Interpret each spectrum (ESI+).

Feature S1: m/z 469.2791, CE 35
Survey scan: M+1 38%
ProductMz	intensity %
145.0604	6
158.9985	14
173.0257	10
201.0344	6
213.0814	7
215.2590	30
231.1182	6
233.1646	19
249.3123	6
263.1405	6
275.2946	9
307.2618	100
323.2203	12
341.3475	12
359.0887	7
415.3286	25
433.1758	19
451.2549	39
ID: Precursor loses C6H10O4 to 323.2203. It comes off at 3924 s.

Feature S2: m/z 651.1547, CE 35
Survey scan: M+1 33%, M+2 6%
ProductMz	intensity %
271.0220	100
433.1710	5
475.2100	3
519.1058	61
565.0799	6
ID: Candidate ion formulas, none certain: C33H33O10P2+, score 0.10. It comes off at 3907 s.

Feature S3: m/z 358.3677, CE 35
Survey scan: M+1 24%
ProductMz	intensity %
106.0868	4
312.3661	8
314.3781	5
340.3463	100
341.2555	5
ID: Tentative composition C22H48NO2+. Some main peaks are unassigned, so the spectrum may be mixed. It comes off at 3933 s.

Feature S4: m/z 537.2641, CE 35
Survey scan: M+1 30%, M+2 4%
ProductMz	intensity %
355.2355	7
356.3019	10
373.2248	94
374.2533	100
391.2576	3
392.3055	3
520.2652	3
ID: Candidate ion formulas, none certain: C26H42N4O4PS+, score 0.32. It comes off at 3917 s.

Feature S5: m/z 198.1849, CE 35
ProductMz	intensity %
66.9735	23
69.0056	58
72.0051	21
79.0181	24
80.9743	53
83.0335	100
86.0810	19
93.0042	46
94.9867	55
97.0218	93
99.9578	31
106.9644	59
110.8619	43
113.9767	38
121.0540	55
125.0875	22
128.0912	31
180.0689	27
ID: Tentative composition C12H24NO+. Some main peaks are unassigned, so the spectrum may be mixed. The spectrum may be mixed. It comes off at 3958 s.

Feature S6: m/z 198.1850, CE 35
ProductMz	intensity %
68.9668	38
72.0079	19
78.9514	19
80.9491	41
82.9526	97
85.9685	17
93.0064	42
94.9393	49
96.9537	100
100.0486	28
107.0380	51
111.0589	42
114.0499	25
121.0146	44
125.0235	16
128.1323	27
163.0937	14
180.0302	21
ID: Tentative composition C12H24NO+. Some main peaks are unassigned, so the spectrum may be mixed. It comes off at 3968 s.

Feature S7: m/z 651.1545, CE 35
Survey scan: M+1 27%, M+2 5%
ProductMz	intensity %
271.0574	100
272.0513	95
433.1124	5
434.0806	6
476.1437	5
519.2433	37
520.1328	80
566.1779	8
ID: Candidate ion formulas, none certain: C35H33FKN2O3S2+, score 0.09. It comes off at 3916 s.

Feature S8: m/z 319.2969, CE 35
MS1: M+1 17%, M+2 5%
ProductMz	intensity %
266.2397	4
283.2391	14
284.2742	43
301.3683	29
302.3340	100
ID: Tentative composition C20H40NaO+. Some main peaks are unassigned, so the spectrum may be mixed. It comes off at 3973 s.

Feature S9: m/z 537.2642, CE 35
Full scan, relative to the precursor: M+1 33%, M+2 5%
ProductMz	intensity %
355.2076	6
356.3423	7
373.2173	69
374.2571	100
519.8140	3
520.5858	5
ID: Candidate ion formulas, none certain: C27H46KO6S+, score 0.17. It comes off at 3910 s.

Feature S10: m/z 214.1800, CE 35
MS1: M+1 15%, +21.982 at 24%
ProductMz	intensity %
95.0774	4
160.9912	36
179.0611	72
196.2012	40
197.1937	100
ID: Tentative composition C12H24NO2+. Some main peaks are unassigned, so the spectrum may be mixed. It comes off at 3914 s.

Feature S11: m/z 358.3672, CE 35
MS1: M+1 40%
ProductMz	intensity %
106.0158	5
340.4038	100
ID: Tentative composition C22H48NO2+. Some main peaks are unassigned, so the spectrum may be mixed. It comes off at 3969 s.

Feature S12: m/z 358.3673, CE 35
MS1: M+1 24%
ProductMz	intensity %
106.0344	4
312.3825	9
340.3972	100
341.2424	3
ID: Tentative composition C22H48NO2+. A better scan would help confirm this. Some main peaks are unassigned, so the spectrum may be mixed. It comes off at 3971 s.

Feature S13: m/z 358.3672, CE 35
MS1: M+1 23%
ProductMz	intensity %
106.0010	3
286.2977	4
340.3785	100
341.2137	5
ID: Tentative composition C22H48NO2+. Some main peaks are unassigned, so the spectrum may be mixed. It comes off at 3944 s.

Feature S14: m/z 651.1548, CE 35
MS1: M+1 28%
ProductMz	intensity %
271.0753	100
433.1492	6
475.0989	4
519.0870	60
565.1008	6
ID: Candidate ion formulas, none certain: C21H37N2O17P2+, score 0.18. It comes off at 3911 s.

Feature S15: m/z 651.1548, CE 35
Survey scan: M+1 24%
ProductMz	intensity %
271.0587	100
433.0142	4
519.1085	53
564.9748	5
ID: Candidate ion formulas, none certain: C23H32N4O16P+, score 0.17. It comes off at 3936 s.

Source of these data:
Listed for the study as a whole: Petroselinum crispum, blank sample
MS platform: LTQ-FT (Thermo Fisher Scientific)
Sample: organism: Petroselinum crispum; cultivar: Paramount; treatment: greenhouse grown, 15N labeled; tissue: shoot
Project: LC-MS analysis of parsley
Repository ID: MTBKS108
